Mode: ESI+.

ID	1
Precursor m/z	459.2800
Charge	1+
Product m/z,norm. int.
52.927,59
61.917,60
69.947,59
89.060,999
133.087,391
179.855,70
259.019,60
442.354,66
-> [M+H]+ of C20H42O11, probably decaethylene glycol, OCCOCCOCCOCCOCCOCCOCCOCCOCCOCCO. Class: Organooxygen compounds. Estimated probability 0.84. Elutes at 452 s.
Assigned peaks: 89.060 C4H9O2+ | 133.087 C6H13O3+
Candidates for C20H42O11 [M+H]+, with the chance of each: 0.84 decaethylene glycol, OCCOCCOCCOCCOCCOCCOCCOCCOCCOCCO | 0.16 something else

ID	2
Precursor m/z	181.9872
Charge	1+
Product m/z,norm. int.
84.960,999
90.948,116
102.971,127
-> Likely inorganic or metal-containing ion. A better scan would help confirm this. Estimated probability 0.78. Elutes at 453 s.

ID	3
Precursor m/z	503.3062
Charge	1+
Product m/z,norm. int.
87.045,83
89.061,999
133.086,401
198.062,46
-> [M+H]+ of C22H46O12, probably undecaethylene glycol, OCCOCCOCCOCCOCCOCCOCCOCCOCCOCCOCCO. Class: Organooxygen compounds. Estimated probability 0.86. Elutes at 462 s.
Assigned peaks: 87.045 C4H7O2+ | 89.061 C4H9O2+ | 133.086 C6H13O3+
Candidates for C22H46O12 [M+H]+, with the chance of each: 0.86 undecaethylene glycol, OCCOCCOCCOCCOCCOCCOCCOCCOCCOCCOCCO | 0.14 something else

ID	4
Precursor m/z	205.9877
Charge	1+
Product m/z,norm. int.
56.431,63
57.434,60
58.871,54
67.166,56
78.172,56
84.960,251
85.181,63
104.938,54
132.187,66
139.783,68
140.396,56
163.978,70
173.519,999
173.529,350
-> Likely inorganic or metal-containing ion. A better scan would help confirm this. Estimated probability 0.78. Elutes at 470 s.

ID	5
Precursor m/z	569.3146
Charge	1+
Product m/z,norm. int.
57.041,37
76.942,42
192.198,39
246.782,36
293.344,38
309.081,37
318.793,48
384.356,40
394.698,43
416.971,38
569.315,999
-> The ion is C24H50NaO13+. This ion alone may not settle the call. Elutes at 474 s.

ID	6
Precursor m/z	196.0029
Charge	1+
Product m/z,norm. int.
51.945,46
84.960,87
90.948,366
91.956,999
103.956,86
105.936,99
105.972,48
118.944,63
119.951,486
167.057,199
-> Likely inorganic or metal-containing ion. Estimated probability 0.80. Elutes at 489 s.

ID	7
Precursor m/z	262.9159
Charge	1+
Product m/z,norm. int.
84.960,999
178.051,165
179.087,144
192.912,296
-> Best ion formula, uncertain: C5H5BrNaO6+. Much of the strong signal is not assigned to this ion. Elutes at 491 s.

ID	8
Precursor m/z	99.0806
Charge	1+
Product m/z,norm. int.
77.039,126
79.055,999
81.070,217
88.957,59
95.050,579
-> C6H11O+; most likely C6H10O as [M+H]+. No structure assigned. Elutes at 555 s.

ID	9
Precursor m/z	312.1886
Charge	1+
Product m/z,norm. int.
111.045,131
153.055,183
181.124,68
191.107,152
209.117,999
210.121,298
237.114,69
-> C17H27O5+; most likely C17H26O5 as [M+H]+. No structure assigned. What was isolated is the M+1 isotope of that ion. Estimated probability 0.76. Elutes at 576 s.

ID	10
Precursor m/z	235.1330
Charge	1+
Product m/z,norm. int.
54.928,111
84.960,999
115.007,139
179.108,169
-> Best ion formula, uncertain: C14H19O3+. A better scan would help confirm this. Much of the strong signal is not assigned to this ion. Elutes at 585 s.

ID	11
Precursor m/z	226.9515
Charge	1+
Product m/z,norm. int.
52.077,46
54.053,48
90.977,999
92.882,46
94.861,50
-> Likely inorganic or metal-containing ion. Estimated probability 0.65. Elutes at 588 s.

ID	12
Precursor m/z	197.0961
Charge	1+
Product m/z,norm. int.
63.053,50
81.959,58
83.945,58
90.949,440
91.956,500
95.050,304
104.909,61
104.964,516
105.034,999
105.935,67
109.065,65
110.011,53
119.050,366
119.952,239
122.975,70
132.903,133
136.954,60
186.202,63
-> C14H13O+; most likely C14H12O as [M+H]+. No structure assigned. Much of the strong signal is not assigned to this ion. Elutes at 590 s.

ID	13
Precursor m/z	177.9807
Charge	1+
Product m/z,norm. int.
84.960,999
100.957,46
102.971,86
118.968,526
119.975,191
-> Likely inorganic or metal-containing ion. Estimated probability 0.80. Elutes at 602 s.

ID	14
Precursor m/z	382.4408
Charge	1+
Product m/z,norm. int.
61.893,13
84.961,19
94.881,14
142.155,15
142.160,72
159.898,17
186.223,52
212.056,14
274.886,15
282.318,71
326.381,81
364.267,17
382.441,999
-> The ion is C26H56N+. A better scan would help confirm this. Elutes at 604 s.

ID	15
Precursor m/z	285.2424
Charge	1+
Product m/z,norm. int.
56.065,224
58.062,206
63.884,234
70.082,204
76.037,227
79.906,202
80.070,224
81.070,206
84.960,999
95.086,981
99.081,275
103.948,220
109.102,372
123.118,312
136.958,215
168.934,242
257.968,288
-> The ion is C17H33O3+. Much of the strong signal is not assigned to this ion. Elutes at 621 s.

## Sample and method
Instrument: Thermo Fusion
Run type: standard
Material: metabolite standards
Study: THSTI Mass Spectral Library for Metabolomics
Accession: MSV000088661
